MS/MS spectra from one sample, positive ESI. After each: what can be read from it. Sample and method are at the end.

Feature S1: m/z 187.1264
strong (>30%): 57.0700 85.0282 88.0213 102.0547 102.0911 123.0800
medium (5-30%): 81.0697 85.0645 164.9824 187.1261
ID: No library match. No formula scored well. Fragments with one fitting formula: 81.0697 C6H9+, 57.0700 C4H9+. It comes off at 4.1 min.

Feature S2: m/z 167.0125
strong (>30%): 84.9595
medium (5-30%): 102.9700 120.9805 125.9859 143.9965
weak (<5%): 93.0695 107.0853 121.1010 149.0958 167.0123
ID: Likely inorganic or metal-containing ion. Confidence 0.80. It comes off at 4.2 min.

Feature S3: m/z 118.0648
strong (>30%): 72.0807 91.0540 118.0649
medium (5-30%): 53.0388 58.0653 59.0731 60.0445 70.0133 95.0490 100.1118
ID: Tentative composition C8H8N+. It comes off at 4.3 min.

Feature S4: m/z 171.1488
strong (>30%): 72.0442 [C3H6NO+ loss of C6H13N] 89.0707 [C3H9N2O+ loss of C6H10] 148.9766 171.1487 [precursor]
medium (5-30%): 83.0853 [C6H11+ loss of C3H8N2O] 97.0074 100.1118 [C6H14N+ loss of C3H5NO] 130.0076 130.9660 148.0180
ID: Ion C9H19N2O+, likely [M+H]+ of C9H18N2O; structure open. Confidence 0.86. It comes off at 4.3 min.

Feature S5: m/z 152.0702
strong (>30%): 110.0598 [C6H8NO+ loss of C2H2O]
medium (5-30%): 79.0540 [C6H7+ loss of C2H3NO2] 88.0040 88.0229 107.0489 [C7H7O+ loss of CH3NO] 107.0853 111.0199 111.0801 135.0438 [C8H7O2+ loss of NH3] 152.0700 [precursor]
ID: Ion C8H10NO2+, likely [M+H]+ of C8H9NO2; structure open. Confidence 0.76. It comes off at 4.3 min.
Chance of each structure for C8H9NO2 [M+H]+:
  Acetaminophen, CC(=O)Nc1ccc(O)cc1 (33%)
  2-Acetamidophenol, CC(=O)Nc1ccccc1O (14%)
  3-Acetamidophenol, CC(=O)Nc1cccc(O)c1 (8%)
  not listed (45%)

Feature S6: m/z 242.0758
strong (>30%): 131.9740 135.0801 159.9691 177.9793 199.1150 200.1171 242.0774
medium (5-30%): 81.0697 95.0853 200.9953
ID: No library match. No formula scored well. It comes off at 4.3 min.

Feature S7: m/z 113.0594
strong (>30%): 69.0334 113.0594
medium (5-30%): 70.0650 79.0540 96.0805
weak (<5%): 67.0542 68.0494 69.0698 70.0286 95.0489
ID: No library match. No formula scored well. Fragments with one fitting formula: 79.0540 C6H7+, 70.0286 C3H4NO+, 69.0698 C5H9+, 69.0334 C4H5O+, 67.0542 C5H7+. It comes off at 4.4 min.

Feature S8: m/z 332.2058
strong (>30%): 109.1012 [C8H13+] 113.0595 [C6H9O2+] 286.0580 291.0633
medium (5-30%): 81.0693 [C6H9+] 95.0488 [C6H7O+] 133.1005 [C10H13+] 177.8338 268.0464 313.2111
ID: Ion C16H30NO6+, likely [M+NH4]+ of C16H26O6; structure open. A better scan would help confirm this. Confidence 0.79. It comes off at 4.4 min.

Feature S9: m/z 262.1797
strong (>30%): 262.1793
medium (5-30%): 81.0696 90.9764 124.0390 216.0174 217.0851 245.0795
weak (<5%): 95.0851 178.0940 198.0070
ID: Composition C16H24NO2+; not identified further. A better scan would help confirm this. It comes off at 4.4 min.

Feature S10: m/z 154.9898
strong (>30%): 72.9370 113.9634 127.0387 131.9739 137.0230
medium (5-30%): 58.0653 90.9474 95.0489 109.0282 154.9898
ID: Probably not a sample metabolite as such: iron adduct ion, FeC4H7N2O+. Confidence 0.93. It comes off at 4.4 min.

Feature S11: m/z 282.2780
strong (>30%): 57.0700 [C4H9+] 69.0698 [C5H9+] 81.0698 [C6H9+] 83.0852 [C6H11+] 95.0854 [C7H11+] 97.1008 [C7H13+] 177.0882 242.0754 260.0864 282.2778 [precursor]
ID: Composition C18H36NO+; not identified further. Confidence 0.99. It comes off at 4.4 min.

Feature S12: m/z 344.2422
strong (>30%): 102.0911 [C5H12NO+] 344.2418 [precursor]
medium (5-30%): 109.1009 [C8H13+] 123.1167 [C9H15+] 130.0859 [C6H12NO2+] 204.1227 [C9H18NO4+] 244.1538 [C12H22NO4+]
weak (<5%): 81.0694 [C6H9+] 89.0597 159.1151
ID: Ion C18H34NO5+, likely [M+H]+ of C18H33NO5; structure open. Class: Fatty Acyls. A better scan would help confirm this. Confidence 0.91. It comes off at 4.4 min.
Chance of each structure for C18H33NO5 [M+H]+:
  CCCOC(=O)CCC(=O)OC1CC(C)(C)N(CCO)C(C)(C)C1 (in silico) (6%)
  CC(C)OC(=O)CCC(=O)OC1CC(C)(C)N(CCO)C(C)(C)C1 (in silico) (4%)
  not listed (90%)

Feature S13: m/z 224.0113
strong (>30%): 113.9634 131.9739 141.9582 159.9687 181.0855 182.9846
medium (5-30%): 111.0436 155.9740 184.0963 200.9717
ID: Probably not a sample metabolite as such: iron adduct ion, FeC7H10N3O2+. Confidence 0.90. It comes off at 4.4 min.

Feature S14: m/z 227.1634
strong (>30%): 209.1173 209.1529 [C13H21O2+ loss of H2O]
medium (5-30%): 90.9764 139.0387 139.0750 [C8H11O2+ loss of C5H12O] 167.0698 167.1061 [C10H15O2+ loss of C3H8O] 210.1565 227.1595
weak (<5%): 153.0906 [C9H13O2+ loss of C4H10O]
ID: Ion C13H23O3+, likely [M+H]+ of C13H22O3; structure open. Confidence 0.81. It comes off at 4.4 min.

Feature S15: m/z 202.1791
strong (>30%): 102.0911 [C5H12NO+] 202.1797 [precursor]
medium (5-30%): 62.0601 [C2H8NO+] 85.0280 [C4H5O2+] 102.0547 [C4H8NO2+] 137.9866 138.9851 144.0803
weak (<5%): 57.0700 [C4H9+] 118.0860 [C5H12NO2+ loss of C6H12]
ID: Tentative composition C11H24NO2+. Confidence 0.74. It comes off at 4.4 min.

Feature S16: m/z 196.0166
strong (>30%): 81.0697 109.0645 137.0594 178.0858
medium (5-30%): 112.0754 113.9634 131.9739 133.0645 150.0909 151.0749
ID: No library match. No formula scored well. It comes off at 4.4 min.

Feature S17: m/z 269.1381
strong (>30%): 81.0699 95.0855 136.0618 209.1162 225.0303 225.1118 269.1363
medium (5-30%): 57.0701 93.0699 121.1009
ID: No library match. No formula scored well. Mass differences fit C2H4O2 to 209.1162. Fragments with one fitting formula: 121.1009 C9H13+, 95.0855 C7H11+, 93.0699 C7H9+, 81.0699 C6H9+, 57.0701 C4H9+. It comes off at 4.4 min.

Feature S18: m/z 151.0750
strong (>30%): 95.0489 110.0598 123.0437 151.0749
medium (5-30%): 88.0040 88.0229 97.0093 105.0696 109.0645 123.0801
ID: Composition C9H11O2+; not identified further. It comes off at 4.5 min.

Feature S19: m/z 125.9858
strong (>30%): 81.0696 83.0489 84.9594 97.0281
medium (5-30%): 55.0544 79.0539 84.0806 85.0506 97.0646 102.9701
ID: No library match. No formula scored well. It comes off at 4.5 min.

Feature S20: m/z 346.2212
strong (>30%): 89.0594 [C4H9O2+] 133.0855 [C6H13O3+] 135.0800 [C9H11O+] 179.1060 [C11H15O2+]
medium (5-30%): 107.0852 [C8H11+] 136.0837 161.0952 [C11H13O+] 223.1330 329.1944 [C17H29O6+ loss of NH3]
weak (<5%): 177.1116
ID: [M+NH4]+ of C17H28O6; a weak lead is Cc1ccc(OCCOCCOCCOCCOCCO)cc1 or something close to it. Confidence 0.51. It comes off at 4.5 min.
Chance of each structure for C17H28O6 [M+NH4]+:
  Cc1ccc(OCCOCCOCCOCCOCCO)cc1 (33%)
  Cc1cccc(OCCOCCOCCOCCOCCO)c1 (in silico) (4%)
  Cc1ccccc1OCCOCCOCCOCCOCCO (in silico) (3%)
  not listed (60%)

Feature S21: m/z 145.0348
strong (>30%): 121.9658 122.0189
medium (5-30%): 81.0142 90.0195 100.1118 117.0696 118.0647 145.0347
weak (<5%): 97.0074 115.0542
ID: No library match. No formula scored well. It comes off at 4.5 min.

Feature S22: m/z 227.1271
strong (>30%): 90.9764 167.0697 [C9H11O3+ loss of C3H8O] 209.1167 [C12H17O3+ loss of H2O] 209.1523 227.1261 [precursor]
medium (5-30%): 139.0386 [C7H7O3+ loss of C5H12O] 139.0750 [C8H11O2+ loss of C4H8O2] 162.9665 163.9398 167.1062 [C10H15O2+ loss of C2H4O2]
ID: Composition C12H19O4+; not identified further. A better scan would help confirm this. Confidence 0.97. It comes off at 4.5 min.
Chance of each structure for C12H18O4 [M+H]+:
  Scopupyrone, COc1cc(C(C)CC(C)O)oc(=O)c1C (18%)
  not listed (82%)

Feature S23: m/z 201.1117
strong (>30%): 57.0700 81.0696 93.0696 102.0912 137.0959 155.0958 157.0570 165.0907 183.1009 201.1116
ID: Ion C10H17O4+, likely [M+H]+ of C10H16O4; structure open. It comes off at 4.5 min.

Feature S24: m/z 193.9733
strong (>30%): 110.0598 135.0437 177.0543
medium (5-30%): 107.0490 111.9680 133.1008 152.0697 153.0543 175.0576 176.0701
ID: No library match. No formula scored well. It comes off at 4.5 min.

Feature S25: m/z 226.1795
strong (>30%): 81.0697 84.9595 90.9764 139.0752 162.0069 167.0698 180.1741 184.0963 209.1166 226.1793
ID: Composition C13H24NO2+; not identified further. A better scan would help confirm this. It comes off at 4.6 min.

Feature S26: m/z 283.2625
strong (>30%): 57.0701 [C4H9+] 69.0698 [C5H9+] 71.0854 [C5H11+] 81.0697 [C6H9+] 83.0853 [C6H11+] 95.0853 [C7H11+] 97.1009 [C7H13+] 177.0883 242.0755 260.0869
ID: Composition C18H35O2+; not identified further. Class: Fatty Acyls. Confidence 1.00. It comes off at 4.6 min.

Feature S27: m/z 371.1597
strong (>30%): 298.0701 [C16H12NO5+ loss of C4H11N]
medium (5-30%): 101.0594 [C5H9O2+] 111.0437 [C6H7O2+] 129.0543 [C6H9O3+] 147.0648 [C6H11O4+] 299.0731 326.1018 [C18H16NO5+ loss of C2H7N]
weak (<5%): 57.0701 71.0855 280.0600
ID: Tentative composition C20H23N2O5+. A better scan would help confirm this. Confidence 0.61. It comes off at 4.6 min.

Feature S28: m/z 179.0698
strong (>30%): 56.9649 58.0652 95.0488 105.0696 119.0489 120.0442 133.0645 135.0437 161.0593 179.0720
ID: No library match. No formula scored well. Mass differences fit H2O to 161.0593, CH2O2 to 133.0645, C2H4O2 to 119.0489, C2H2O3 to 105.0696. Fragments with one fitting formula: 105.0696 C8H9+, 95.0488 C6H7O+, 58.0652 C3H8N+. It comes off at 4.6 min.

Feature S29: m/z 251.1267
strong (>30%): 59.0492 [C3H7O+] 177.0902 [C11H13O2+ loss of C3H6O2] 191.0696 [C11H11O3+ loss of C3H8O] 205.0857 [C12H13O3+ loss of C2H6O] 233.0797 251.1257 [precursor]
medium (5-30%): 80.9476 139.0388 [C7H7O3+] 173.0592 [C11H9O2+ loss of C3H10O2] 209.1165 [C12H17O3+ loss of C2H2O]
ID: Ion C14H19O4+, likely [M+H]+ of C14H18O4; structure open. Confidence 0.85. It comes off at 4.6 min.

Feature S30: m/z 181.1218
strong (>30%): 181.1217 [precursor]
medium (5-30%): 56.9649 93.0696 [C7H9+ loss of C4H8O2] 107.0852 [C8H11+ loss of C3H6O2] 120.0440 121.0644 [C8H9O+ loss of C3H8O] 135.0801 [C9H11O+ loss of C2H6O] 135.1164 [C10H15+ loss of CH2O2] 163.0747 163.1112 [C11H15O+ loss of H2O]
ID: Ion C11H17O2+, likely [M+H]+ of C11H16O2; structure open. Confidence 0.85. It comes off at 4.7 min.
Chance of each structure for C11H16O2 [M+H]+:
  Dihydroactinidiolide, CC1(C)CCCC2(C)OC(=O)C=C12 (48%)
  2-methyl-6-oxo-5-propan-2-ylcyclohexene-1-carbaldehyde, CC1=C(C=O)C(=O)C(C(C)C)CC1 (3%)
  not listed (49%)

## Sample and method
Acquired on: Q Exactive
This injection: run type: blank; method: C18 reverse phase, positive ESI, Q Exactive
Data set: Chemical and Genetic Fungal Diversity
